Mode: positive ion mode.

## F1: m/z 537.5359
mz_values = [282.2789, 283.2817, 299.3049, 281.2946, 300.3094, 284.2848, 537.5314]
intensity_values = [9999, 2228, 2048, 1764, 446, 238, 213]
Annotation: [M+H]+ of C34H68N2O2; a weak lead is N-[2-(hexadecanoylamino)ethyl]hexadecanamide, CCCCCCCCCCCCCCCC(=O)NCCNC(=O)CCCCCCCCCCCCCCC or something close to it. Class: Fatty Acyls. Estimated probability 0.68. Eluted at 679 s.
Possible structures for C34H68N2O2 [M+H]+ (probability): N-[2-(hexadecanoylamino)ethyl]hexadecanamide, CCCCCCCCCCCCCCCC(=O)NCCNC(=O)CCCCCCCCCCCCCCC 0.68 | other 0.32
Annotated peaks: m/z 281.2946 C18H37N2+ | m/z 282.2789 C18H36NO+ | m/z 299.3049 C18H39N2O+ | m/z 537.5314 precursor

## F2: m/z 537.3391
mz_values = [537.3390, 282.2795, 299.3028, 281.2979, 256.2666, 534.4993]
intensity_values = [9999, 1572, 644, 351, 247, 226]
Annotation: Best ion formula, uncertain: C28H50NaO8+. This ion alone may not settle the call. Eluted at 700 s.

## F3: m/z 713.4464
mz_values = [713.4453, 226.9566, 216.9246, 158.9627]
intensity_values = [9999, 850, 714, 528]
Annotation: Best ion formula, uncertain: C36H66NaO12+. This ion alone may not settle the call. Eluted at 679 s.

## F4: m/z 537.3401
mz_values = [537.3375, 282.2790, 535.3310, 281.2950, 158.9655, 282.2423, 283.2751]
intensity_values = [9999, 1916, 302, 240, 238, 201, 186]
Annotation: Best ion formula, uncertain: C28H50NaO8+. This ion alone may not settle the call. Eluted at 702 s.

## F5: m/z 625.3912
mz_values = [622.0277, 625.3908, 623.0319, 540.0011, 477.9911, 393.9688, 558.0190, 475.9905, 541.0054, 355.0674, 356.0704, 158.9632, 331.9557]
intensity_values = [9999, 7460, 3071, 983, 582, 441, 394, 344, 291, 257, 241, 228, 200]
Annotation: Best ion formula, uncertain: C32H58NaO10+. This ion alone may not settle the call. Much of the strong signal is not assigned to this ion. Eluted at 705 s.

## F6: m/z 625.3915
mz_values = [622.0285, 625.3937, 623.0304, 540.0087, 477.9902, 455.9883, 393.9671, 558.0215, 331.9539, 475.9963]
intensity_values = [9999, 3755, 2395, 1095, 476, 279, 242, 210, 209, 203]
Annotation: Ion formula C32H58NaO10+; adduct and structure open. This ion alone may not settle the call. Much of the strong signal is not assigned to this ion. Eluted at 722 s.

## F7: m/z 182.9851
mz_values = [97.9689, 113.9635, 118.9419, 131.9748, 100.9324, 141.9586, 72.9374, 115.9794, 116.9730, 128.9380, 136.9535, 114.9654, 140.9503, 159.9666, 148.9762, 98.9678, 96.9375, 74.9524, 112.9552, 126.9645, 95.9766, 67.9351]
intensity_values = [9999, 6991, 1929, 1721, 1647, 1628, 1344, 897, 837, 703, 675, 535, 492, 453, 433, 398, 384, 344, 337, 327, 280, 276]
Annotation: Reads as inorganic or metal-containing ion. Estimated probability 0.80. Eluted at 740 s.

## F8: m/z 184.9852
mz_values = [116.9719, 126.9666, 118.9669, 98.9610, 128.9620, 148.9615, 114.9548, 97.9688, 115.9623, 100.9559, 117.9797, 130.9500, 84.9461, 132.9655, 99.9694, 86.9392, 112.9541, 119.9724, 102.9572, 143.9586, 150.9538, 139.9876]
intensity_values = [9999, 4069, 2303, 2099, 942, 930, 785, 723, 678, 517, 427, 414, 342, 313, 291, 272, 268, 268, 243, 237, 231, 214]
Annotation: Reads as inorganic or metal-containing ion. Estimated probability 0.80. Eluted at 732 s.

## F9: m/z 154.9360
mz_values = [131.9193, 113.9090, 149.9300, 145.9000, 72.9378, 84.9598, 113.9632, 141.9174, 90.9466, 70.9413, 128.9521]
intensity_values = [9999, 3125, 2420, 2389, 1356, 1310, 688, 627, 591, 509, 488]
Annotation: Reads as inorganic or metal-containing ion. Estimated probability 0.80. Eluted at 738 s.

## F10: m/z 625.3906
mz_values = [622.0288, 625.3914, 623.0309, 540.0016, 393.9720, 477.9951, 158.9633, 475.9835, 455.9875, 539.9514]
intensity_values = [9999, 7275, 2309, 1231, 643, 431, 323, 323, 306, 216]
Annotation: Best ion formula, uncertain: C32H58NaO10+. This ion alone may not settle the call. Much of the strong signal is not assigned to this ion. Eluted at 704 s.

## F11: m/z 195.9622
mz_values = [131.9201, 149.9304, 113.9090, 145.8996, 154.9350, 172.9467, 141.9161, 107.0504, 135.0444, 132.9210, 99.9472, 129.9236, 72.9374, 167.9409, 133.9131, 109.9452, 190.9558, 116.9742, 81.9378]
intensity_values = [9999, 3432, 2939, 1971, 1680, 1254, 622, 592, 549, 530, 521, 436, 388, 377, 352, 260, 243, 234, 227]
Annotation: Reads as inorganic or metal-containing ion. Estimated probability 0.80. Eluted at 740 s.

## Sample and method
Mass spectrometer: maXis
Study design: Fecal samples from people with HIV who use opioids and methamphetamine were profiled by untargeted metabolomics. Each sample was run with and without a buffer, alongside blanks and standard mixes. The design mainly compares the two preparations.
This injection: run type: blank; method: C18 RP-UHPLC, Bruker maXis Impact
Dataset: SEED - HNRC MIBI HIV fecal samples 04042019
Tags: CMI, SEED, HIV, fecal, Human
MassIVE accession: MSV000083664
